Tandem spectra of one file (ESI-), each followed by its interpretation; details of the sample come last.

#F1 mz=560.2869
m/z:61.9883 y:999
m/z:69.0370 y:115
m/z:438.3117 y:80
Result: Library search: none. Candidate ion formulas, none certain: C30H42NO9- (score 0.76, explains 52%). Collision energy 27.5.

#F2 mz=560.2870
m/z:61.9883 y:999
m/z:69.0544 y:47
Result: Best ion formula, uncertain: C30H42NO9-. Collision energy 27.5.

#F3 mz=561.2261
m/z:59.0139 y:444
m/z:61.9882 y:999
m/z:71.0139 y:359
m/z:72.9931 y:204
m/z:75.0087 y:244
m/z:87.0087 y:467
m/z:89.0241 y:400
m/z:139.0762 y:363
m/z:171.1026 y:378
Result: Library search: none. Candidate ion formulas, none certain: C19H37N4O15- (score 0.10, explains 100%). Low-mass fragments fit 171.1026 C9H15O3-, 89.0241 C3H5O3-, 87.0087 C3H3O3-, 75.0087 C2H3O3-, 72.9931 C2HO3-, 71.0139 C3H3O2-, 59.0139 C2H3O2-. Possible markers: 89.0241 (lactate). Collision energy 27.5.

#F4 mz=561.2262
m/z:61.9884 y:299
m/z:69.0938 y:118
m/z:98.0010 y:238 id:C4H2O3-•
m/z:107.0503 y:105 id:C7H7O-
m/z:109.0659 y:316 id:C7H9O-
m/z:153.0559 y:999 id:C8H9O3-
m/z:525.2522 y:65
Result: Best ion formula, uncertain: C30H38ClO8-. Collision energy 27.5.

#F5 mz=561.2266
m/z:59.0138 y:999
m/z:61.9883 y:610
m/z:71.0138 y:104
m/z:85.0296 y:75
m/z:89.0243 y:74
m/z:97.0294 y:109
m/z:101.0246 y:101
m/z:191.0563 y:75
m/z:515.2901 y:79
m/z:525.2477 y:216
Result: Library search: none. No confident formula. Low-mass fragments fit 101.0246 C4H5O3-, 97.0294 C5H5O2-, 89.0243 C3H5O3-, 85.0296 C4H5O2-, 71.0138 C3H3O2-, 59.0138 C2H3O2-. Collision energy 27.5.

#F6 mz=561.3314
m/z:78.9590 y:63 id:O3P-
m/z:279.2330 y:999 id:C18H31O2-
m/z:280.2364 y:58
m/z:504.3099 y:291 id:C25H47NO7P- (loss of C2H3NO)
Result: Best ion formula, uncertain: C27H50N2O8P-. Collision energy 27.5.
Chance of each structure for C27H51N2O8P [M-H]-: 0.13 CCCCCC=CCC=CCCCCCCCC(=O)OCC(COP(=O)(O)OCCN(C)C)OC(=O)NC (in silico) | 0.87 not listed

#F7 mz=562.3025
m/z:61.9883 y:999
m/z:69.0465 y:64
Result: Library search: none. Candidate ion formulas, none certain: C30H44NO9- (score 0.75, explains 65%). Collision energy 27.5.

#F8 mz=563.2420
m/z:61.9884 y:315
m/z:71.0138 y:93 id:C3H3O2-
m/z:87.0090 y:79 id:C3H3O3-
m/z:89.0244 y:88 id:C3H5O3-
m/z:191.0568 y:82 id:C7H11O6-
m/z:255.0303 y:83
m/z:284.0334 y:103 id:C15H8O6-•
m/z:527.2654 y:999 id:C30H39O8- (loss of HCl)
m/z:528.2714 y:130
m/z:563.2473 y:490 id:C30H40ClO8- precursor
Result: Best ion formula, uncertain: C30H40ClO8-. Collision energy 27.5.

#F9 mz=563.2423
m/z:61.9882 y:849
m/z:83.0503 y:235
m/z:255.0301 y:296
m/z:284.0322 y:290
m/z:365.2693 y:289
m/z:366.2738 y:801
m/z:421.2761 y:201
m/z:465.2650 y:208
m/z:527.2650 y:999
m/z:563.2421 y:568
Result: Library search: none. No confident formula. Neutral losses: H3PO4 to 465.2650. Low-mass fragments fit 83.0503 C5H7O-. Collision energy 27.5.

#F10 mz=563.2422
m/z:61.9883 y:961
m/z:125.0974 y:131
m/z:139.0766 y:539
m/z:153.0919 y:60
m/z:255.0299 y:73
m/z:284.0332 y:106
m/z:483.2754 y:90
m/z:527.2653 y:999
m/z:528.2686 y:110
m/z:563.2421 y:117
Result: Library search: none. No confident formula. Neutral losses: HCl to 527.2653. Low-mass fragments fit 125.0974 C8H13O-. Collision energy 27.5.

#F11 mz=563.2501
m/z:69.0346 y:310 id:C4H5O-
m/z:72.9931 y:576 id:C2HO3-
m/z:83.0504 y:318 id:C5H7O-
m/z:97.0296 y:607 id:C5H5O2-
m/z:137.0612 y:720 id:C8H9O2-
m/z:319.1197 y:366 id:C17H19O6-
m/z:465.2178 y:278
m/z:527.2288 y:375 id:C29H35O9- (loss of 2 H2O)
m/z:545.2427 y:927
m/z:563.2510 y:999 id:C29H39O11- precursor
Result: Ion formula C29H39O11-; adduct and structure open. Collision energy 27.5.

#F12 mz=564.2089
m/z:59.0137 y:608 id:C2H3O2-
m/z:69.0123 y:568
m/z:71.0138 y:513 id:C3H3O2-
m/z:89.0245 y:405 id:C3H5O3-
m/z:101.0246 y:456 id:C4H5O3-
m/z:149.0453 y:216 id:C5H9O5-
m/z:161.0455 y:179 id:C6H9O5-
m/z:359.1496 y:424 id:C20H23O6-
m/z:389.2173 y:324
m/z:521.2006 y:999
Result: Best ion formula, uncertain: C27H34NO12-. Collision energy 27.5.

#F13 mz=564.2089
m/z:59.0138 y:999 id:C2H3O2-
m/z:71.0139 y:461 id:C3H3O2-
m/z:89.0244 y:509 id:C3H5O3-
m/z:101.0243 y:383 id:C4H5O3-
m/z:131.0350 y:486 id:C5H7O4-
m/z:149.0454 y:323 id:C5H9O5-
m/z:191.0562 y:237 id:C7H11O6-
m/z:300.0274 y:314 id:C15H8O7-•
m/z:373.2232 y:379
m/z:505.2646 y:358
Result: Best ion formula, uncertain: C27H34NO12-. Collision energy 27.5.

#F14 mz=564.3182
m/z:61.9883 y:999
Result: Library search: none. Candidate ion formulas, none certain: C30H46NO9- (score 0.60, explains 52%). Collision energy 27.5.

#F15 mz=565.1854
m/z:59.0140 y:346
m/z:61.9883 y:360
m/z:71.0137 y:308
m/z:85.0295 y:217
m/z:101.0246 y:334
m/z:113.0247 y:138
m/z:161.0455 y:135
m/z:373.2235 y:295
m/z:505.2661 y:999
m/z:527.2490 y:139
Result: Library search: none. No confident formula. Low-mass fragments fit 113.0247 C5H5O3-, 101.0246 C4H5O3-, 85.0295 C4H5O2-, 71.0137 C3H3O2-, 59.0140 C2H3O2-. Collision energy 27.5.

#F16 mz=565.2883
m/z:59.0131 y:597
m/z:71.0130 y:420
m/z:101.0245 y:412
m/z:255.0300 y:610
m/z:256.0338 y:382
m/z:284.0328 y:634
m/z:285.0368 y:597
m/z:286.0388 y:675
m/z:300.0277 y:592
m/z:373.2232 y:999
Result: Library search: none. Candidate ion formulas, none certain: C27H41N4O9- (score 0.18, explains 97%). Low-mass fragments fit 101.0245 C4H5O3-. Collision energy 27.5.

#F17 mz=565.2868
m/z:59.0139 y:961 id:C2H3O2-
m/z:71.0139 y:343 id:C3H3O2-
m/z:73.0295 y:155 id:C3H5O2-
m/z:85.0295 y:225 id:C4H5O2-
m/z:101.0245 y:389 id:C4H5O3-
m/z:131.0352 y:598 id:C5H7O4-
m/z:161.0454 y:168 id:C6H9O5-
m/z:373.2233 y:999 id:C19H33O7-
m/z:403.1763 y:361
m/z:505.2663 y:248 id:C24H41O11- (loss of C2H4O2)
Result: Likely formula C24H42O11 ([M+CH3COO]-, ion C26H45O13-). Collision energy 27.5.

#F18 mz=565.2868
m/z:59.0138 y:617 id:C2H3O2-
m/z:71.0139 y:334 id:C3H3O2-
m/z:73.0295 y:137 id:C3H5O2-
m/z:85.0296 y:204 id:C4H5O2-
m/z:101.0245 y:331 id:C4H5O3-
m/z:113.0246 y:164 id:C5H5O3-
m/z:131.0351 y:384 id:C5H7O4-
m/z:161.0457 y:204 id:C6H9O5-
m/z:373.2231 y:999 id:C19H33O7-
m/z:505.2651 y:193 id:C24H41O11- (loss of C2H4O2)
Result: Likely formula C24H42O11 ([M+CH3COO]-, ion C26H45O13-). Collision energy 27.5.

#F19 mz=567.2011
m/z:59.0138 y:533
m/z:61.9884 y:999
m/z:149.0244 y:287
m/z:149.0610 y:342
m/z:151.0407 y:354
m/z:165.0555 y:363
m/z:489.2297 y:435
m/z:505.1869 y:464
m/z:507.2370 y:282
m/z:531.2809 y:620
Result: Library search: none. No confident formula. Low-mass fragments fit 149.0244 C8H5O3-, 59.0138 C2H3O2-. Collision energy 27.5.

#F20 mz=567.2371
m/z:57.0344 y:118 id:C3H5O-
m/z:59.0137 y:176 id:C2H3O2-
m/z:61.9882 y:168
m/z:96.9603 y:140
m/z:135.0450 y:131 id:C8H7O2-
m/z:334.1696 y:107
m/z:361.1666 y:138 id:C20H25O6-
m/z:499.2342 y:131 id:C28H35O8- (loss of CH5ClO)
m/z:531.2609 y:999 id:C29H39O9- (loss of HCl)
m/z:532.2661 y:103
Result: Best ion formula, uncertain: C29H40ClO9-. Collision energy 27.5.

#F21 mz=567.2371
m/z:57.0344 y:118 id:C3H5O-
m/z:59.0137 y:176 id:C2H3O2-
m/z:61.9882 y:168
m/z:96.9603 y:140
m/z:135.0450 y:131 id:C8H7O2-
m/z:334.1696 y:107
m/z:361.1666 y:138 id:C20H25O6-
m/z:499.2342 y:131 id:C28H35O8- (loss of CH5ClO)
m/z:531.2609 y:999 id:C29H39O9- (loss of HCl)
m/z:532.2661 y:103
Result: Best ion formula, uncertain: C29H40ClO9-. Collision energy 27.5.

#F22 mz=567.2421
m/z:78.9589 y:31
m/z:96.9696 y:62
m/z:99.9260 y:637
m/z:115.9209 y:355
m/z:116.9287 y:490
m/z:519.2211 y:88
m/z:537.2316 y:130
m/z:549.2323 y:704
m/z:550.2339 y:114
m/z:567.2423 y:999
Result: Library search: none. No confident formula. Neutral losses: H2O to 549.2323, CH2O to 537.2316. Collision energy 27.5.

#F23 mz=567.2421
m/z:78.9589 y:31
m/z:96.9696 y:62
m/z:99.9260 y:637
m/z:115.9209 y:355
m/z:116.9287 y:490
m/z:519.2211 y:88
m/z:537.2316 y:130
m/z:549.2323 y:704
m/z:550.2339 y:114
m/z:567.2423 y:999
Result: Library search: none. No confident formula. Neutral losses: H2O to 549.2323, CH2O to 537.2316. Collision energy 27.5.

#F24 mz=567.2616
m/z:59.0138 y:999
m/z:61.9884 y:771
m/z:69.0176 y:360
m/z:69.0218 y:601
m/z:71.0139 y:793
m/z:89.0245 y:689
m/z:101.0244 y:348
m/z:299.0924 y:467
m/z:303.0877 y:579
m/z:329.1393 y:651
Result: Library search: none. No confident formula. Low-mass fragments fit 101.0244 C4H5O3-, 89.0245 C3H5O3-, 71.0139 C3H3O2-, 59.0138 C2H3O2-. Possible markers: 89.0245 (lactate). Collision energy 27.5.

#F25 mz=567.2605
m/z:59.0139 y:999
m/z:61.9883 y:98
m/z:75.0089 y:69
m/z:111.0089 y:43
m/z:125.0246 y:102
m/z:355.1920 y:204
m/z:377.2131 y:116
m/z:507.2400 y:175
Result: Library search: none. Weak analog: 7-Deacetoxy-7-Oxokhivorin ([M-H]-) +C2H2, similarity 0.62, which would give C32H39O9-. No confident formula. Neutral losses: C2H4O2 to 507.2400. Low-mass fragments fit 125.0246 C6H5O3-, 75.0089 C2H3O3-, 59.0139 C2H3O2-. Collision energy 27.5.

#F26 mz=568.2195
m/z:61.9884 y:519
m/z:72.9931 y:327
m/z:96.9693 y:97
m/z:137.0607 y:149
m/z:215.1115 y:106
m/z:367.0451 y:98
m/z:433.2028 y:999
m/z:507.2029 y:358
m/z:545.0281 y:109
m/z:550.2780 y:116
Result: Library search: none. Candidate ion formulas, none certain: C31H38NO5S2- (score 0.41, explains 74%). Low-mass fragments fit 72.9931 C2HO3-. Collision energy 27.5.

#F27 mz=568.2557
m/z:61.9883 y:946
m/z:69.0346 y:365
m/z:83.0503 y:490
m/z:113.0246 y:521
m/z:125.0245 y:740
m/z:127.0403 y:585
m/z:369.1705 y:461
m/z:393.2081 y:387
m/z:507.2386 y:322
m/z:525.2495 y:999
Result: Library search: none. Candidate ion formulas, none certain: C31H38NO9- (score 0.85, explains 93%). Under C31H38NO9-: main product ions: 525.2495 C30H37O8-, 507.2386 C30H35O7-, 393.2081 C25H29O4-, 369.1705 C22H25O5-, 127.0403 C6H7O3-, 125.0245 C6H5O3-, 113.0246 C5H5O3-, 83.0503 C5H7O-, 69.0346 C4H5O-. Neutral losses: HNCO to 525.2495. Collision energy 27.5.

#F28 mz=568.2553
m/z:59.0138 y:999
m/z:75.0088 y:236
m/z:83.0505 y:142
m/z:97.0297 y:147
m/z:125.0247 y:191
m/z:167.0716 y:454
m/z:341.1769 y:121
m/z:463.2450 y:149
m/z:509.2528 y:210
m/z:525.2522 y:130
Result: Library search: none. No confident formula. Low-mass fragments fit 125.0247 C6H5O3-, 97.0297 C5H5O2-, 83.0505 C5H7O-, 75.0088 C2H3O3-, 59.0138 C2H3O2-. Collision energy 27.5.

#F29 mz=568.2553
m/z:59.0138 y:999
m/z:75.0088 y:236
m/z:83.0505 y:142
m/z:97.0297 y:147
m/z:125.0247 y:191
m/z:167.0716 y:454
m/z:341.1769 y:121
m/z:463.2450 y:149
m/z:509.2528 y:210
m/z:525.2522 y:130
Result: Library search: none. No confident formula. Low-mass fragments fit 125.0247 C6H5O3-, 97.0297 C5H5O2-, 83.0505 C5H7O-, 75.0088 C2H3O3-, 59.0138 C2H3O2-. Collision energy 27.5.

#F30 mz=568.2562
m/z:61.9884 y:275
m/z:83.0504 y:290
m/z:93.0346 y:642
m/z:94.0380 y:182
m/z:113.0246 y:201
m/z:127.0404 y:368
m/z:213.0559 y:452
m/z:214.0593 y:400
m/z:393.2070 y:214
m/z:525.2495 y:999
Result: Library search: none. No confident formula. Low-mass fragments fit 127.0404 C6H7O3-, 113.0246 C5H5O3-, 93.0346 C6H5O-, 83.0504 C5H7O-. Possible markers: 113.0246 (hexuronic acid or hexose fragment), 93.0346 (phenolate). Collision energy 27.5.

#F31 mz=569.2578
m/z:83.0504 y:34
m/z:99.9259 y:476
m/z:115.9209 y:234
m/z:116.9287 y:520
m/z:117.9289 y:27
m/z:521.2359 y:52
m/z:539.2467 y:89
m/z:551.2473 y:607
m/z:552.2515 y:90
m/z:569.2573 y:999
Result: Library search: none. No confident formula. Neutral losses: H2O to 551.2473. Low-mass fragments fit 83.0504 C5H7O-. Collision energy 27.5.

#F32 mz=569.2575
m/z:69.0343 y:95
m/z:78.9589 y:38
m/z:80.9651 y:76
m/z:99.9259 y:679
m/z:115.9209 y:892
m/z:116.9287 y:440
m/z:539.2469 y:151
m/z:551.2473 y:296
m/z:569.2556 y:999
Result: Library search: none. No confident formula. Neutral losses: H2O to 551.2473, CH2O to 539.2469. Low-mass fragments fit 69.0343 C4H5O-. Collision energy 27.5.

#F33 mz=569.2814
m/z:59.0139 y:570 id:C2H3O2-
m/z:61.9883 y:93
m/z:71.0139 y:41 id:C3H3O2-
m/z:87.0452 y:999 id:C4H7O2-
m/z:131.0355 y:44 id:C5H7O4-
m/z:377.2183 y:123 id:C18H33O8-
m/z:509.2581 y:84
Result: Best ion formula, uncertain: C25H45O14-. Collision energy 27.5.

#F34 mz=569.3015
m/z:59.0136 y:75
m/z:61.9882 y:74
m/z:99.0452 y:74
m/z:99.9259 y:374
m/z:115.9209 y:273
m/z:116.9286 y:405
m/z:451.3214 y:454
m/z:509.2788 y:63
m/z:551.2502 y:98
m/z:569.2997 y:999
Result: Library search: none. No confident formula. Low-mass fragments fit 99.0452 C5H7O2-, 59.0136 C2H3O2-. Collision energy 27.5.

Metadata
Study organism: Schisandra chinensis
Acquired on: Q Exactive
Dataset: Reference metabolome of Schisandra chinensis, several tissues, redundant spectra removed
